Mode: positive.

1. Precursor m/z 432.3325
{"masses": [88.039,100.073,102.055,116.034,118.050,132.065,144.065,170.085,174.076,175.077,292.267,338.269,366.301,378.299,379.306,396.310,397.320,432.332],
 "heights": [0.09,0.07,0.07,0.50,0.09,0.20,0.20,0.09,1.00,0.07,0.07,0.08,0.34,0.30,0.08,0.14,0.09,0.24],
 "ann": ["C3H6NO2+","","C4H8NO2+","C4H6NO3+","C4H8NO3+","C5H10NO3+","C6H10NO3+","","C7H12NO4+","","","C20H36NO3+","C22H40NO3+","C23H40NO3+","C20H43O6+","C23H42NO4+","","C23H46NO6+ precursor"]}
ID: Best ion formula, uncertain: C23H46NO6+. (p = 0.62). RT 6.9 min.

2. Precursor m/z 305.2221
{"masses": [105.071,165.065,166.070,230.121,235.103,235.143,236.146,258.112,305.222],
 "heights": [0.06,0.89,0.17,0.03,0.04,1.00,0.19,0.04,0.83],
 "ann": ["C8H9+","C8H9N2O2+","","","","C13H19N2O2+","","","C18H29N2O2+ precursor"]}
ID: Best ion formula, uncertain: C18H29N2O2+. (p = 0.61). RT 5.2 min.
Possible structures for C18H28N2O2 [M+H]+ (probability): 6-heptyl-2-(3-methylbutoxy)furo[2,3-d]pyrimidine, CCCCCCCc1cc2cnc(OCCC(C)C)nc2o1, p=17% | not listed, p=83%

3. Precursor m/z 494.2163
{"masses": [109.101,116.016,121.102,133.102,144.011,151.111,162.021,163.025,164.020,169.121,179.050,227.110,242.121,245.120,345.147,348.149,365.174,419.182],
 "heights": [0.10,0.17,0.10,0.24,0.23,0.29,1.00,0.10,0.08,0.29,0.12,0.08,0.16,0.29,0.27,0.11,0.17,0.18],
 "ann": ["C8H13+","C4H6NOS+","C9H13+","C10H13+","C5H6NO2S+","C10H15O+","","","C4H6NO6+","","C13H7O+","C12H19O2S+","C12H20NO2S+","C12H21O3S+","","","C15H29N2O6S+","C18H31N2O7S+"]}
ID: C20H36N3O9S+; most likely C20H35N3O9S as [M+H]+. No structure assigned. (p = 0.89). RT 3.5 min.
Possible structures for C20H35N3O9S [M+H]+ (probability): NC(CCC(=O)NC(CSC(CCCCCCCO)CC(=O)O)C(=O)NCC(=O)O)C(=O)O (in silico), p=18% | not listed, p=82%

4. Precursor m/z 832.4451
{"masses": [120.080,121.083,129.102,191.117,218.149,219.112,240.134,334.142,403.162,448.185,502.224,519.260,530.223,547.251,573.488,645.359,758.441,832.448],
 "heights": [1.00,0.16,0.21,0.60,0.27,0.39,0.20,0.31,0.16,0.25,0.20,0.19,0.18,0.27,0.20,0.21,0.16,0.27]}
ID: Precursor loses C2H2O3 to 758.441. Small ions: 120.080 C8H10N+. RT 4.9 min.

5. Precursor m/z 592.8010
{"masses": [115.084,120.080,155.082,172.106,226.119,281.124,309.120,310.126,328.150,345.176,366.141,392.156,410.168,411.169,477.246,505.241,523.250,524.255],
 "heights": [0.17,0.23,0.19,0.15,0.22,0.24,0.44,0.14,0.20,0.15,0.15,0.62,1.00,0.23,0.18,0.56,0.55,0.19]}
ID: Small ions: 120.080 C8H10N+. RT 4.2 min.

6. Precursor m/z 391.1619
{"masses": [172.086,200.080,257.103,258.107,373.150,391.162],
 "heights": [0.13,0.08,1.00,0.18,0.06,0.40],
 "ann": ["C10H10N3+","","","","C18H21N4O5+","C18H23N4O6+ precursor"]}
ID: C18H23N4O6+; most likely C18H22N4O6 as [M+H]+. No structure assigned. (p = 0.83). RT 3.6 min.
Possible structures (probability): CCc1cc2c(cc1C)nc1c(=O)[nH]c(=O)nc-1n2CC(O)C(O)C(O)CO as [M+H]+, p=30% | Cc1cc2nc3c(=O)n(C)c(=O)nc-3n(CC(O)C(O)C(O)CO)c2cc1C as [M+H]+, p=18% | Cc1cc2c(nc3c(=O)[nH]c(=O)nc-3n2CC(O)C(O)C(O)CO)c(C)c1C as [M+H]+, p=5% | Cc1cc2c(cc1C)[n+](C)c1c(=O)[nH]c(=O)nc-1n2CC(O)C(O)C(O)CO as [M]+, p=5% | not listed, p=42%

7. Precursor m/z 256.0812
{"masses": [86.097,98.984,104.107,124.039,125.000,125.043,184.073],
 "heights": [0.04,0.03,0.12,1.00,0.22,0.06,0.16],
 "ann": ["","","","C6H6NO2+ (*[n+]1cccc(C(=O)[O-])c1)","","","C9H12O4+•"]}
ID: [M+H]+ of C11H13NO6, probably ribosylnicotinic acid, O=C([O-])c1ccc[n+](C2OC(CO)C(O)C2O)c1. (p = 0.71). RT 0.3 min.
Possible structures for C11H13NO6 [M+H]+ (probability): ribosylnicotinic acid, O=C([O-])c1ccc[n+](C2OC(CO)C(O)C2O)c1, p=71% | O=C([O-])c1ccc[n+](C2OCC(O)C(O)C2O)c1, p=5% | not listed, p=24%

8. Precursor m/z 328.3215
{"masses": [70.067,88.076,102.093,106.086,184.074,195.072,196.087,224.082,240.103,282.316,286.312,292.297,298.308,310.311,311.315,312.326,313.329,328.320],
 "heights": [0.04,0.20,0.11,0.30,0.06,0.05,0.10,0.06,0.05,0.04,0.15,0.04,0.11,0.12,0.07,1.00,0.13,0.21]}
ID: The ion is C20H42NO2+. RT 7.1 min.

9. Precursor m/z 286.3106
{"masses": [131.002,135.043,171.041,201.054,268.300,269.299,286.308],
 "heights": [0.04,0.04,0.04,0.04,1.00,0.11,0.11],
 "ann": ["","","","","C18H38N+","","C18H40NO+ precursor"]}
ID: C18H40NO+; most likely C18H39NO as [M+H]+. No structure assigned. (p = 0.82). RT 7.1 min.

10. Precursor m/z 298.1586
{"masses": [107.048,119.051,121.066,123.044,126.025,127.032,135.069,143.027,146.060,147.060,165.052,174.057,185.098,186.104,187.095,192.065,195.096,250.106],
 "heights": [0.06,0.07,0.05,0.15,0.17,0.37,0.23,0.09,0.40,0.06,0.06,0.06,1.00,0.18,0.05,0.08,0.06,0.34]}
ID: Ranked ion formulas (unconfirmed): C14H24N3O2S+ (score 0.26, explains 79%). Small ions: 123.044 C7H7O2+. RT 0.6 min.

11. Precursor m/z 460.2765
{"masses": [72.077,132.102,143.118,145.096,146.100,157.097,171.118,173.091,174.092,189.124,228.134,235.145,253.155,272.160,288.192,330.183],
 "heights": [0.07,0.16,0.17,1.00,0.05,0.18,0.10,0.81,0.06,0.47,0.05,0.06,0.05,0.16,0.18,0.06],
 "ann": ["","C6H14NO2+","C7H15N2O+","","","C7H13N2O2+","C13H15+","","","C8H17N2O3+","C10H18N3O3+","C13H19N2O2+","C13H21N2O3+","C12H22N3O4+","C13H26N3O4+","C18H24N3O3+"]}
ID: Best ion formula, uncertain: C20H38N5O7+. (p = 0.55). RT 3.3 min.

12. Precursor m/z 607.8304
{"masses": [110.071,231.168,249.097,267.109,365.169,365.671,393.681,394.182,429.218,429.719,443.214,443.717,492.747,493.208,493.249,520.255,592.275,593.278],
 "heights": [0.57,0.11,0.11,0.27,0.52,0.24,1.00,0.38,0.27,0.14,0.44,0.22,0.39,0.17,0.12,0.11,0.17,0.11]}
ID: Small ions: 110.071 C5H8N3+. RT 4.0 min.

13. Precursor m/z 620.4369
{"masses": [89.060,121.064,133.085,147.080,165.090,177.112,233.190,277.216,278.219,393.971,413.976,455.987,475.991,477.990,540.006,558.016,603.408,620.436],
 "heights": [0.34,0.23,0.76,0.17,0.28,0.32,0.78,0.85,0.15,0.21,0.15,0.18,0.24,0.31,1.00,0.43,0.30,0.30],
 "ann": ["C4H9O2+","C8H9O+","C6H13O3+","C10H11O+","C10H13O2+","C8H17O4+","C16H25O+","C18H29O2+","","","","","","","","","C32H59O10+","C32H62NO10+ precursor"]}
ID: The ion is C32H62NO10+. (p = 1.00). RT 7.2 min.

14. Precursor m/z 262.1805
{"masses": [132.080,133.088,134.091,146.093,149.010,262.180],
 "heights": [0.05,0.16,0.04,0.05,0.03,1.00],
 "ann": ["C9H10N+","","","","","C16H24NO2+ precursor"]}
ID: C16H24NO2+; most likely C16H23NO2 as [M+H]+. No structure assigned. (p = 0.89). RT 3.7 min.
Possible structures for C16H23NO2 [M+H]+ (probability): ethyl 2-(2,3-dihydro-1H-inden-5-ylamino)pentanoate, CCCC(Nc1ccc2c(c1)CCC2)C(=O)OCC, p=16% | methyl 2-(2,3-dihydro-1H-inden-5-ylamino)hexanoate, CCCCC(Nc1ccc2c(c1)CCC2)C(=O)OC, p=5% | ethyl 2-(3,4-dihydro-2H-quinolin-1-yl)pentanoate, CCCC(C(=O)OCC)N1CCCc2ccccc21, p=3% | not listed, p=76%

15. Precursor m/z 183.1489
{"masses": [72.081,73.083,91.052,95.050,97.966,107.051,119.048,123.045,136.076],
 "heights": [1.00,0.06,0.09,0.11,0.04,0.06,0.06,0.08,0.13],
 "ann": ["C4H10N+","","","C6H7O+","","","","",""]}
ID: Best ion formula, uncertain: C10H19N2O+. (p = 0.88). RT 4.1 min.

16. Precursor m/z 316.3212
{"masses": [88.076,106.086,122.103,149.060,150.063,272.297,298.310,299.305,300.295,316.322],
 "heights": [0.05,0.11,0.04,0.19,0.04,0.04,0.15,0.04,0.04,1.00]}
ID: The ion is C19H42NO2+. RT 6.8 min.

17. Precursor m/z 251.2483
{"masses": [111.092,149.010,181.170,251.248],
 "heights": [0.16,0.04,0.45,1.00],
 "ann": ["C6H11N2+","","C11H21N2+","C16H31N2+ precursor"]}
ID: C16H31N2+; most likely C16H30N2 as [M+H]+. No structure assigned. (p = 0.73). RT 5.3 min.

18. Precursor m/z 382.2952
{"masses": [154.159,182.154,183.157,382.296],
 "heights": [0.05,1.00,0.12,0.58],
 "ann": ["C10H20N+","C11H20NO+","","C22H40NO4+ precursor"]}
ID: Best ion formula, uncertain: C22H40NO4+. (p = 0.54). RT 5.5 min.

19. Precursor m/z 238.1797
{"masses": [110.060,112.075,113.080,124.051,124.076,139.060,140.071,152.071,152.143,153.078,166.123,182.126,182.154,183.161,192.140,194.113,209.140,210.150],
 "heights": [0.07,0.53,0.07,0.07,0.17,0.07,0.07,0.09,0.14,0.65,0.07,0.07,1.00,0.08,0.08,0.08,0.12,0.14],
 "ann": ["C6H8NO+","C6H10NO+","","","C7H10NO+","","C7H10NO2+","C8H10NO2+","C10H18N+","C8H11NO2+•","C10H16NO+","","C11H20NO+","","","","C12H19NO2+•",""]}
ID: C14H24NO2+; most likely C14H23NO2 as [M+H]+. No structure assigned. (p = 0.74). RT 6.7 min.

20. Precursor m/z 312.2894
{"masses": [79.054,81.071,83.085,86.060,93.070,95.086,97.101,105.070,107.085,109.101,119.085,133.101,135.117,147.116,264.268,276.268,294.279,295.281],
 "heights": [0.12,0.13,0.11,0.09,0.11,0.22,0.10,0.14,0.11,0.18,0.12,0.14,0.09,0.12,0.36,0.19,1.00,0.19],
 "ann": ["C6H7+","C6H9+","C6H11+","C4H8NO+","C7H9+","C7H11+","C7H13+","C8H9+","C8H11+","C8H13+","C9H11+","C10H13+","C10H15+","C11H15+","C18H34N+","C19H34N+","C19H36NO+",""]}
ID: Tentatively the lipid SPB 19:2;O2 (C19H37NO2, [M+H]+). (p = 0.68). RT 6.6 min.

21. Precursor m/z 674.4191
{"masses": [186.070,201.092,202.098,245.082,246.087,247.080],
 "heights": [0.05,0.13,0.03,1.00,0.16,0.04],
 "ann": ["","C13H13O2+","","C14H13O4+","",""]}
ID: Best ion formula, uncertain: C36H61NNaO9+. Another ion of the same compound would help confirm this. (p = 0.59). RT 6.2 min.

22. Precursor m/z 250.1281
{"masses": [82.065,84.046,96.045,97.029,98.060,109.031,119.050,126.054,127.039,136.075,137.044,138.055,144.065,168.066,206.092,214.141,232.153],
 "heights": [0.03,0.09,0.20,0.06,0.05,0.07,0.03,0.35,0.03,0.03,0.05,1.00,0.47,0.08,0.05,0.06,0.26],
 "ann": ["","","C5H6NO+","C5H5O2+","C5H8NO+","","","","","","C4H9O5+","C7H8NO2+","C6H10NO3+","C8H10NO3+","","",""]}
ID: [M+H]+ of C10H19NO6; best candidate, uncertain: CCOC1OC(CO)C(O)C(O)C1NC(C)=O. Class: Organooxygen compounds. (p = 0.62). RT 0.4 min.
Possible structures for C10H19NO6 [M+H]+ (probability): CCOC1OC(CO)C(O)C(O)C1NC(C)=O, p=62% | not listed, p=38%

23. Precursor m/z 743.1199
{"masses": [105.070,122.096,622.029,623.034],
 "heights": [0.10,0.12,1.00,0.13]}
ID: Small ions: 122.096 C8H12N+, 105.070 C8H9+. RT 0.7 min.

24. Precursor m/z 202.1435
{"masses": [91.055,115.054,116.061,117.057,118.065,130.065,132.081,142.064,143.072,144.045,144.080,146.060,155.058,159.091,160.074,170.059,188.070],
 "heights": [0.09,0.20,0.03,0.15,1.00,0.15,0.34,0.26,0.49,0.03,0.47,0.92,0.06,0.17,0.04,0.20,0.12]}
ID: Not annotated. RT 1.0 min.

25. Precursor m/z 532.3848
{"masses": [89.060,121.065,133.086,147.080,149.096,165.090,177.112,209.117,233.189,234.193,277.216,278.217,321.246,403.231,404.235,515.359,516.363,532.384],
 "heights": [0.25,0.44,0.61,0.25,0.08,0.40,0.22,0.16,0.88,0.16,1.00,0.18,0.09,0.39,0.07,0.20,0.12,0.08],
 "ann": ["","C8H9O+","","C10H11O+","C10H13O+","C10H13O2+","","C12H17O3+","C16H25O+ (*CCOc1ccc(C(C)(C)CC(C)(C)C)cc1)","","C18H29O2+ (*CCOCCOc1ccc(C(C)(C)CC(C)(C)C)cc1)","","","C20H35O8+ (*c1ccc(OCCOCCOCCOCCOCCOCCOCCO)cc1)","","C28H51O8+","","C28H54NO8+ precursor"]}
ID: [M+NH4]+ of C28H50O8, probably CC(C)(C)CC(C)(C)c1ccc(OCCOCCOCCOCCOCCOCCOCCO)cc1. (p = 0.76). RT 7.2 min.
Possible structures for C28H50O8 [M+NH4]+ (probability): CC(C)(C)CC(C)(C)c1ccc(OCCOCCOCCOCCOCCOCCOCCO)cc1, p=76% | not listed, p=24%

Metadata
Organism: Grifola frondosa
Instrument: maXis
Food category: food_source_fungi
Setting: solid material, frozen
Method: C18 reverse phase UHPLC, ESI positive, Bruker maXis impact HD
Extract: ethanol-water (19:1)
Material: Mushrooms_raw
Project: GFOP - Food - Beverage - Data set 1
Keywords: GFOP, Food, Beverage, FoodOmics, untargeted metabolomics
